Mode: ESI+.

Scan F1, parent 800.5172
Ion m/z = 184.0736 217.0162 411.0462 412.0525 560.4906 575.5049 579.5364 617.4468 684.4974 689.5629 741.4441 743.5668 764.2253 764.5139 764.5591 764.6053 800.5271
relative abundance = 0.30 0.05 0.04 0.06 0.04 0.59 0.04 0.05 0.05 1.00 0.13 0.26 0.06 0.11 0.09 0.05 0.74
Ion formula probably C44H76NNaO8P+. This ion alone may not settle the call. tR 5.4 min.

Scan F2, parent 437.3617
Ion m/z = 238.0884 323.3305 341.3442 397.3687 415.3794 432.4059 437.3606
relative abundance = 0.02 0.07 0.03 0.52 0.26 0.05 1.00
Tentatively the lipid MG 22:0 (C25H50O4, [M+Na]+). This ion alone may not settle the call. Confidence 0.61. tR 5.5 min.
Fragment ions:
  323.3305: C22H43O+ loss of C3H7NaO3
  341.3442: C22H45O2+ loss of C3H5NaO2
  397.3687: C25H49O3+ loss of HNaO
  437.3606: precursor

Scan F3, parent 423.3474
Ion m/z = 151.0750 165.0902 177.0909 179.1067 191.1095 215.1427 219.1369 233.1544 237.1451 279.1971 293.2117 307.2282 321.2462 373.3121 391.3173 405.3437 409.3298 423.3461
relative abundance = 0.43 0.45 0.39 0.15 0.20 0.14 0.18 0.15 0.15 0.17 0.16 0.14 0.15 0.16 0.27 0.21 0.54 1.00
No annotation. tR 4.9 min.

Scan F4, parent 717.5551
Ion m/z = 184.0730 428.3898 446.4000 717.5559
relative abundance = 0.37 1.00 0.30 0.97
Candidate ion formulas, none certain: C39H78N2O7P+, score 0.30. tR 5.0 min.

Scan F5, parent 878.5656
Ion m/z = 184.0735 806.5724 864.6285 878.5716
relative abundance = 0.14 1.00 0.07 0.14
Tentatively the lipid PC 42:9 (C50H82NO8P, [M+Na]+). This ion alone may not settle the call. Confidence 0.57. tR 6.1 min.

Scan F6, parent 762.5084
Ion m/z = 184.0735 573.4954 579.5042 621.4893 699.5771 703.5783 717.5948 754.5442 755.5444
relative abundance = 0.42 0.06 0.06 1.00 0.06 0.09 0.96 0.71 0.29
Ion formula probably C43H73NO8P+. tR 5.7 min.

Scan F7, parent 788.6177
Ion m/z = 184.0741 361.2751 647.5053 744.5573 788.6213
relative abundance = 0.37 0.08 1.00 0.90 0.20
Ion C44H87NO8P+, likely [M+H]+ of C44H86NO8P; structure open. Class: Glycerophospholipids. Confidence 0.81. tR 5.9 min.
Fragment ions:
  184.0741: C5H15NO4P+
  361.2751: C23H37O3+
  647.5053: C36H72O7P+ loss of C8H15NO
  744.5573: C41H79NO8P+ loss of C3H8
  788.6213: precursor

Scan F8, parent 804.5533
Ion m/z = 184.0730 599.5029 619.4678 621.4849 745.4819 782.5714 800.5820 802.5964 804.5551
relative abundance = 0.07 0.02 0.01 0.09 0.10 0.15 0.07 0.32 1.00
Composition C44H80NNaO8P+; not identified further. tR 6.0 min.

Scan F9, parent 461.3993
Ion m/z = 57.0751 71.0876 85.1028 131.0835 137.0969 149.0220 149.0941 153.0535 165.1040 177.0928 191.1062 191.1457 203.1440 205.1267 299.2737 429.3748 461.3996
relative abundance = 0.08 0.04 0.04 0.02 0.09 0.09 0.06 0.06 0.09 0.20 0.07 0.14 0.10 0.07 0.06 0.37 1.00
Ion formula probably C30H53O3+. tR 5.6 min.

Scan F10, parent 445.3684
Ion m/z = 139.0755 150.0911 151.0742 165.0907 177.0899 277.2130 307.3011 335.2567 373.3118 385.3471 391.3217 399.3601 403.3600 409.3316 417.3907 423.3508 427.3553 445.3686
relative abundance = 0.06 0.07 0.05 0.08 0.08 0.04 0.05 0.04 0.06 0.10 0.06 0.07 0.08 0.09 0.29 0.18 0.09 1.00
Ion formula probably C29H49O3+. tR 4.9 min.

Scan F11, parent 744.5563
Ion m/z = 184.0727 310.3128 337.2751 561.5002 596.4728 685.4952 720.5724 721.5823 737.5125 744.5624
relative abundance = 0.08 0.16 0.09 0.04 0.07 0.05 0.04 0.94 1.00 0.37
Ion formula probably C41H79NO8P+. Some main peaks are unassigned, so the spectrum may be mixed. tR 5.5 min.

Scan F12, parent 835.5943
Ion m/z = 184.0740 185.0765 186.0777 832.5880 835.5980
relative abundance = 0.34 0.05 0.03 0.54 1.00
Ion formula probably C47H84N2O8P+. tR 6.2 min.

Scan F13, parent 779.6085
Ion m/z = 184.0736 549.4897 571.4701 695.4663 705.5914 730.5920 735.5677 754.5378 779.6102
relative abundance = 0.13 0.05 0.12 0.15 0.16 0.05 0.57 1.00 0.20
Ion formula probably C45H84N2O6P+. tR 6.0 min.

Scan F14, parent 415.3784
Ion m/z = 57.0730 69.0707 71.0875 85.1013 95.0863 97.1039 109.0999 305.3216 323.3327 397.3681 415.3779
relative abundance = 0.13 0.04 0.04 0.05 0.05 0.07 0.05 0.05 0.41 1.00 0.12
Tentatively the lipid MG 22:0 (C25H50O4, [M+H]+). Confidence 0.63. tR 5.5 min.
Fragment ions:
  69.0707: C5H9+
  85.1013: C6H13+
  95.0863: C7H11+
  305.3216: C22H41+ loss of C3H10O4
  323.3327: C22H43O+ loss of C3H8O3
  397.3681: C25H49O3+ loss of H2O
  415.3779: precursor

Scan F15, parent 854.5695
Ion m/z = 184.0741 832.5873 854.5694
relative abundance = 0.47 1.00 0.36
Ion formula probably C48H82NNaO8P+. This ion alone may not settle the call. Some main peaks are unassigned, so the spectrum may be mixed. tR 6.0 min.

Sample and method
Organism: Mus musculus
Treatment: control diet (maternal)
Material: plasma
Time: 10.4 months of age
Method: QTOF positive mode
Study: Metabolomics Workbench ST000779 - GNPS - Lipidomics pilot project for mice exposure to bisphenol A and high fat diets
Keywords: Metabolomics Workbench, ST000779, MS analysis
